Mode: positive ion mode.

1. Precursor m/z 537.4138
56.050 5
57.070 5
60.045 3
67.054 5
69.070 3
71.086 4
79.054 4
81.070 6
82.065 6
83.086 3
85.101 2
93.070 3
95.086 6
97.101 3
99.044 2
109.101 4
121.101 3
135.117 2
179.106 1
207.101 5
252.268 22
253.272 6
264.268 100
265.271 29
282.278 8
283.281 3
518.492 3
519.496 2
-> Small ions: 95.086 C7H11+, 82.065 C5H8N+, 81.070 C6H9+, 67.054 C5H7+. No formula scored well. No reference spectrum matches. Retention time: 9.5 min.

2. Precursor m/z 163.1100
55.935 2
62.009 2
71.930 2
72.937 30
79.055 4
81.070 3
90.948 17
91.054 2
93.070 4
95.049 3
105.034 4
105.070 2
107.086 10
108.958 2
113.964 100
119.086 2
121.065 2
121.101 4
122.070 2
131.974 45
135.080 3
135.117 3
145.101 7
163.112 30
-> Small ions: 145.101 C11H13+, 107.086 C8H11+. No formula scored well. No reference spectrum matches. Retention time: 9.1 min.

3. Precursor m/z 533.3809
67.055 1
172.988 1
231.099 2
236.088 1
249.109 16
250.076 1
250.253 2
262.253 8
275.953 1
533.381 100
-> Likely formula C30H54O6 ([M+Na]+, ion C30H54NaO6+). This ion alone may not settle the call. (p = 0.85). Retention time: 9.2 min.
Annotated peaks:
  67.055 = C5H7+
  231.099 = C12H16NaO3+
  249.109 = C12H18NaO4+
  533.381 = C30H54NaO6+ (precursor)

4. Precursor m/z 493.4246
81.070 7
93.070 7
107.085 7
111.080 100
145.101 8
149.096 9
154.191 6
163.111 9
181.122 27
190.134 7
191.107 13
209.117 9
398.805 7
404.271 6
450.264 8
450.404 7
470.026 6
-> Tentative composition C31H57O4+. (p = 0.55). Retention time: 9.4 min.
Annotated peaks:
  81.070 = C6H9+
  93.070 = C7H9+
  107.085 = C8H11+
  111.080 = C7H11O+
  145.101 = C11H13+
  149.096 = C10H13O+
  163.111 = C11H15O+
  181.122 = C11H17O2+
  191.107 = C12H15O2+
  209.117 = C12H17O3+

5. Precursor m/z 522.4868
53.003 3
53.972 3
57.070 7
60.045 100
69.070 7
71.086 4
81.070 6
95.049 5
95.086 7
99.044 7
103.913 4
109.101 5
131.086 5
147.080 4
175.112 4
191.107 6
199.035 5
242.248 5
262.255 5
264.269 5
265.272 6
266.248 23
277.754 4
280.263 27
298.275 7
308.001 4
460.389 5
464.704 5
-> Tentative composition C33H64NO3+. (p = 0.55). Retention time: 9.3 min.
Annotated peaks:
  57.070 = C4H9+
  60.045 = C2H6NO+
  69.070 = C5H9+
  71.086 = C5H11+
  81.070 = C6H9+
  95.049 = C6H7O+
  95.086 = C7H11+
  99.044 = C5H7O2+
  109.101 = C8H13+
  131.086 = C10H11+
  147.080 = C10H11O+
  175.112 = C12H15O+
  191.107 = C12H15O2+
  242.248 = C15H32NO+
  264.269 = C18H34N+
  266.248 = C17H32NO+
  280.263 = C18H34NO+
  298.275 = C18H36NO2+

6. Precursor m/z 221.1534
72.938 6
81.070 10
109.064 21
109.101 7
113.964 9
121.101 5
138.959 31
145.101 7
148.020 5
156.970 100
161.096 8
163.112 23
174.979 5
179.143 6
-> Reads as inorganic or metal-containing ion. (p = 0.80). Retention time: 9.1 min.

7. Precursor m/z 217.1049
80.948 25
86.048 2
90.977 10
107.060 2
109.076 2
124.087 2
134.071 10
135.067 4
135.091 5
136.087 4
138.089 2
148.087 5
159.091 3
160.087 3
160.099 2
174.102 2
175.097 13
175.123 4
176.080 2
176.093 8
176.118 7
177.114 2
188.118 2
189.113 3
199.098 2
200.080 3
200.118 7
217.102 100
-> Small ions: 148.087 C8H10N3+, 135.091 C8H11N2+, 134.071 C7H8N3+, 124.087 C6H10N3+, 109.076 C6H9N2+, 107.060 C6H7N2+. No formula scored well. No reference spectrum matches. Retention time: 11.8 min.

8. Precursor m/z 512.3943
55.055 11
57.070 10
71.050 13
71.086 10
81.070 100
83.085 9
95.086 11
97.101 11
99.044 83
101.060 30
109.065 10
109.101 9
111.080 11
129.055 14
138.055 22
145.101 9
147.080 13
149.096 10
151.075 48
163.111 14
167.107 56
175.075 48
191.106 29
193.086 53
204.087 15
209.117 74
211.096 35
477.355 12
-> Tentative composition C29H54NO6+. (p = 0.55). Retention time: 9.1 min.
Annotated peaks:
  55.055 = C4H7+
  57.070 = C4H9+
  71.050 = C4H7O+
  71.086 = C5H11+
  81.070 = C6H9+
  83.085 = C6H11+
  95.086 = C7H11+
  97.101 = C7H13+
  99.044 = C5H7O2+
  101.060 = C5H9O2+
  109.065 = C7H9O+
  109.101 = C8H13+
  111.080 = C7H11O+
  129.055 = C6H9O3+
  138.055 = C7H8NO2+
  145.101 = C11H13+
  147.080 = C10H11O+
  149.096 = C10H13O+
  151.075 = C9H11O2+
  163.111 = C11H15O+
  167.107 = C10H15O2+
  175.075 = C11H11O2+
  191.106 = C12H15O2+
  193.086 = C11H13O3+
  204.087 = C8H14NO5+
  209.117 = C12H17O3+
  211.096 = C11H15O4+

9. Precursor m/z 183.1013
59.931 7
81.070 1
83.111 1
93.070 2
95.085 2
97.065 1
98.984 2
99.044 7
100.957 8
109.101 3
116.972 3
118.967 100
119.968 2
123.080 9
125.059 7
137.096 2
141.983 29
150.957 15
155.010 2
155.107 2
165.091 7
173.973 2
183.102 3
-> The ion is C10H15O3+. Much of the strong signal is not assigned to this ion. Retention time: 9.4 min.

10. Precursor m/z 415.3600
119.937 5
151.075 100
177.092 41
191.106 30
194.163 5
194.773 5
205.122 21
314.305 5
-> Formula candidates: C25H51O2S+, score 0.09. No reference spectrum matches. Retention time: 9.9 min.

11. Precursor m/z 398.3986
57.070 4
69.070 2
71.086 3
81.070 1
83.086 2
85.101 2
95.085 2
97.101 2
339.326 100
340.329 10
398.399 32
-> Likely formula C25H52NO2 ([M]+, ion C25H52NO2+). (p = 0.81). Retention time: 11.8 min.
Chance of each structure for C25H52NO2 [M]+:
  2-icosanoyloxyethyl(trimethyl)azanium, CCCCCCCCCCCCCCCCCCCC(=O)OCC[N+](C)(C)C (in silico) (19%)
  not listed (81%)
Annotated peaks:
  339.326 = C22H43O2+
  398.399 = C25H52NO2+ (precursor)

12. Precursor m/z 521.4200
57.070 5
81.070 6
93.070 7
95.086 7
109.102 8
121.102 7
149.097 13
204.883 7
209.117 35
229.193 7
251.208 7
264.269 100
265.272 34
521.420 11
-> Small ions: 149.097 C10H13O+, 121.102 C9H13+, 95.086 C7H11+, 93.070 C7H9+, 81.070 C6H9+, 57.070 C4H9+. No formula scored well. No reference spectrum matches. Retention time: 9.7 min.

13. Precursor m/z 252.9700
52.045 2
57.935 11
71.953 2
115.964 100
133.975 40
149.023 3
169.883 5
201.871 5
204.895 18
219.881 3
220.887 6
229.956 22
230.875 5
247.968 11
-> Reads as inorganic or metal-containing ion. (p = 0.80). Retention time: 11.9 min.

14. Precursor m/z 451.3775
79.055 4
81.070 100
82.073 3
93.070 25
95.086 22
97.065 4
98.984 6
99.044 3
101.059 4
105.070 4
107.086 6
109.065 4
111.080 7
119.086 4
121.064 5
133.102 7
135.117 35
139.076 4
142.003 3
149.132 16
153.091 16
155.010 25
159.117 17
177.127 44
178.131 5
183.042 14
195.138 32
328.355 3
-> Likely formula C28H50O4 ([M+H]+, ion C28H51O4+). (p = 0.79). Retention time: 9.5 min.
Annotated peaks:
  81.070 = C6H9+
  93.070 = C7H9+
  95.086 = C7H11+
  97.065 = C6H9O+
  101.059 = C5H9O2+
  107.086 = C8H11+
  109.065 = C7H9O+
  111.080 = C7H11O+
  119.086 = C9H11+
  121.064 = C8H9O+
  133.102 = C10H13+
  135.117 = C10H15+
  149.132 = C11H17+
  153.091 = C9H13O2+
  159.117 = C12H15+
  177.127 = C12H17O+
  195.138 = C12H19O2+

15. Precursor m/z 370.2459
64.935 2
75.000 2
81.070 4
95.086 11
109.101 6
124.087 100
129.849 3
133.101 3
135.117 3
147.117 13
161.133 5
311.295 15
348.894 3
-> Small ions: 147.117 C11H15+, 124.087 C6H10N3+, 109.101 C8H13+, 95.086 C7H11+. No formula scored well. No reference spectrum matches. Retention time: 11.9 min.

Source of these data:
Organism or sample type: Homo sapiens
Mass spectrometer: Q Exactive
Study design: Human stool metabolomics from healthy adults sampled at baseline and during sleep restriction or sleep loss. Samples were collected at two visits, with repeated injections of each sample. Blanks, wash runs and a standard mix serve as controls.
This injection: extract: ethanol-water (9:1); time: visit 1; treatment: sleep restriction/sleep loss; method: C18 reverse phase, positive mode, Q Exactive; material: stool
Study: ONR Primary - Stool
Tags: metabolomics, GNPS, Humans, Sleep
Repository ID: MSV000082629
